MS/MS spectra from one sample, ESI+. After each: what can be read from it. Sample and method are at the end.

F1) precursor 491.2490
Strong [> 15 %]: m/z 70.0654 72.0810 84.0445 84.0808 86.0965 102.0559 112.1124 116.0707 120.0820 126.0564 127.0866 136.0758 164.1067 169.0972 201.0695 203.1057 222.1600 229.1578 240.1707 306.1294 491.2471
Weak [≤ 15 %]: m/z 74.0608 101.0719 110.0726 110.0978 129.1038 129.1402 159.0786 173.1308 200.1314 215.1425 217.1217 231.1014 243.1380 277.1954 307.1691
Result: Low-mass fragments fit 120.0820 C8H10N+, 116.0707 C5H10NO2+, 112.1124 C7H14N+, 102.0559 C4H8NO2+, 101.0719 C4H9N2O+, 86.0965 C5H12N+, 84.0808 C5H10N+, 84.0445 C4H6NO+, 74.0608 C3H8NO+, 72.0810 C4H10N+, 70.0654 C4H8N+. Commonly read as 120.0820 (phenylalanine immonium), 86.0965 (leucine or isoleucine immonium), 84.0808 (lysine or pipecolate immonium), though other structures fit. tR 1.7 min.

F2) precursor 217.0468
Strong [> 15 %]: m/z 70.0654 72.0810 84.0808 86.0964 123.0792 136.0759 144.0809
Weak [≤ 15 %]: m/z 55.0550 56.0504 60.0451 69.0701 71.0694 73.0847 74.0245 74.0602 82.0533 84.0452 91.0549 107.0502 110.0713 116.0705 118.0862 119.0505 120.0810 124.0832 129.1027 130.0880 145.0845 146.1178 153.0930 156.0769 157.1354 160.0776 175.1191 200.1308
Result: Low-mass fragments fit 91.0549 C7H7+, 84.0808 C5H10N+, 74.0602 C3H8NO+, 72.0810 C4H10N+, 70.0654 C4H8N+. Commonly read as 84.0808 (lysine or pipecolate immonium), 70.0654 (proline immonium), though other structures fit. tR 1.8 min.

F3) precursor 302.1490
Strong [> 15 %]: m/z 70.0653 [C4H8N+] 86.0964 [C5H12N+] 114.0550 [C5H8NO2+] 116.0706 [C5H10NO2+] 132.0809 [C9H10N+] 132.1019 [C6H14NO2+] 143.1179 [C7H15N2O+] 159.0915 [C10H11N2+] 170.0599 [C11H8NO+] 171.1127 [C8H15N2O2+] 285.1224 [C16H17N2O3+ (loss of NH3)]
Weak [≤ 15 %]: m/z 69.0701 72.0809 [C4H10N+] 75.0554 [C2H7N2O+] 84.0807 87.0996 102.0549 [C4H8NO2+] 120.0808 [C8H10N+] 130.0652 [C9H8N+] 137.0599 144.0656 [C6H10NO3+] 144.0808 [C10H10N+] 144.1217 160.0952 171.0630 171.0766 [C7H11N2O3+] 172.0603 172.0758 [C11H10NO+] 188.0706 [C11H10NO2+] 189.1233 205.0972 256.1906 257.1278 [C15H17N2O2+ (loss of CH3NO)] 286.1256 302.1487 [C16H20N3O3+ (precursor)]
Result: Likely trp-pro, NC(Cc1c[nH]c2ccccc12)C(=O)N1CCCC1C(=O)O or a close isomer (C16H19N3O3, [M+H]+). (p = 0.80). tR 2.3 min.
Candidates for C16H19N3O3 [M+H]+, with the chance of each: trp-pro, NC(Cc1c[nH]c2ccccc12)C(=O)N1CCCC1C(=O)O 0.80 | something else 0.20

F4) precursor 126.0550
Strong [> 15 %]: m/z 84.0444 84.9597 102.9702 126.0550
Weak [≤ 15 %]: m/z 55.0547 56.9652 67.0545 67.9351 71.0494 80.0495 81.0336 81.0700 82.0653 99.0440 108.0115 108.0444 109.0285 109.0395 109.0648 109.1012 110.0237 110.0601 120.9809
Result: Tentative composition C6H8NO2+. Much of the strong signal is not assigned to this ion. tR 2.5 min.

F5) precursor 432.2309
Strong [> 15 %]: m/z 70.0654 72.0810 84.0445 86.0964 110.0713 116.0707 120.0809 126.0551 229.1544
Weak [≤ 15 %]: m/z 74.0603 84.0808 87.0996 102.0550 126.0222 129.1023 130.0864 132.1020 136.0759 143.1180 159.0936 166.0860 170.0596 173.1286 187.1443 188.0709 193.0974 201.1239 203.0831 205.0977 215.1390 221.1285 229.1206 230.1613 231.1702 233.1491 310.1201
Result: Ranked ion formulas (unconfirmed): C23H34N3O3S+ (score 0.15, explains 96%). Low-mass fragments fit 120.0809 C8H10N+, 116.0707 C5H10NO2+, 102.0550 C4H8NO2+, 86.0964 C5H12N+, 84.0808 C5H10N+, 84.0445 C4H6NO+, 74.0603 C3H8NO+, 72.0810 C4H10N+, 70.0654 C4H8N+. Commonly read as 120.0809 (phenylalanine immonium), 86.0964 (leucine or isoleucine immonium), 84.0445 (glutamate or glutamine fragment), though other structures fit. tR 2.5 min.

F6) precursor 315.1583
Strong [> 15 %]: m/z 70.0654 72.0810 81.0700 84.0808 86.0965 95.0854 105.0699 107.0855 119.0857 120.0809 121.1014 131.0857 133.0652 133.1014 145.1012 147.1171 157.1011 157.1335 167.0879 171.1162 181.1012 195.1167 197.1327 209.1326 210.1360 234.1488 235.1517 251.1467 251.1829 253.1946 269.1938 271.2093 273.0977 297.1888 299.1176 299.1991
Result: Low-mass fragments fit 157.1011 C12H13+, 147.1171 C11H15+, 145.1012 C11H13+, 133.1014 C10H13+, 131.0857 C10H11+, 121.1014 C9H13+, 120.0809 C8H10N+, 119.0857 C9H11+, 107.0855 C8H11+, 105.0699 C8H9+, 95.0854 C7H11+, 86.0965 C5H12N+, 84.0808 C5H10N+, 81.0700 C6H9+, 72.0810 C4H10N+, 70.0654 C4H8N+. Commonly read as 120.0809 (phenylalanine immonium), 86.0965 (leucine or isoleucine immonium), 84.0808 (lysine or pipecolate immonium), though other structures fit. tR 2.5 min.

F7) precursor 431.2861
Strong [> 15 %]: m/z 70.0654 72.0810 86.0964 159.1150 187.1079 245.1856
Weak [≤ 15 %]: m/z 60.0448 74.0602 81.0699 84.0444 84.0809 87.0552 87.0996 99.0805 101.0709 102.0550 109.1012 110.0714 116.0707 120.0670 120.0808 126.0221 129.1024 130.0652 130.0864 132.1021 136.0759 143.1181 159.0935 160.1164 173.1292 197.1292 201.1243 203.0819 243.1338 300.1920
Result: Low-mass fragments fit 120.0808 C8H10N+, 116.0707 C5H10NO2+, 101.0709 C4H9N2O+, 86.0964 C5H12N+, 84.0809 C5H10N+, 84.0444 C4H6NO+, 81.0699 C6H9+, 74.0602 C3H8NO+, 72.0810 C4H10N+, 70.0654 C4H8N+. Commonly read as 86.0964 (leucine or isoleucine immonium), 70.0654 (proline immonium), though other structures fit. tR 2.7 min.

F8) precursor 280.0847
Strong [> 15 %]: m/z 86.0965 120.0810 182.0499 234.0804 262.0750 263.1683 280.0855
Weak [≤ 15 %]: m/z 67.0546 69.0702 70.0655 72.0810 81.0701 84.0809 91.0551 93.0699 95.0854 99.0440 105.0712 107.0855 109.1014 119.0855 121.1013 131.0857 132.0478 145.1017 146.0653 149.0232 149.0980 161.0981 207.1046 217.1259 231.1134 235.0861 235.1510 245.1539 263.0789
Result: Ranked ion formulas (unconfirmed): C13H15ClN3O2+ (score 0.75, explains 79%); C10H18NO6S+ (score 0.23, explains 72%). Top candidate: [M+H]+ of C13H14ClN3O2. Under C13H15ClN3O2+: assigned ions: 262.0750 C13H13ClN3O+, 234.0804 C12H13ClN3+, 231.1134 C13H15N2O2+, 145.1017 C11H13+, 131.0857 C10H11+, 121.1013 C9H13+, 120.0810 C8H10N+, 119.0855 C9H11+, 109.1014 C8H13+, 107.0855 C8H11+, 99.0440 C5H7O2+, 95.0854 C7H11+, 93.0699 C7H9+, 91.0551 C7H7+, 86.0965 C5H12N+, 84.0809 C5H10N+, 81.0701 C6H9+, 72.0810 C4H10N+, 70.0655 C4H8N+, 69.0702 C5H9+, 67.0546 C5H7+. Precursor loses H2O to 262.0750, CH2O2 to 234.0804. tR 2.7 min.

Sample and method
Sample origin: Mus musculus
Instrument: Q-Exactive
Preparation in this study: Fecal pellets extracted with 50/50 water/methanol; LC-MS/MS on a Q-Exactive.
Genotype: LDLR knockout
Treatment: intermittent hypoxia (IHH)
Extract: 50/50 water/methanol
Setting: In chamber
Latitude and longitude as deposited: 32.84 N, 117.26 W
Material: feces
Time: collection 9
Dose: 4 weeks
Cage: 10
Medium: high-fat diet
Title: Mouse Fecal Metabolites
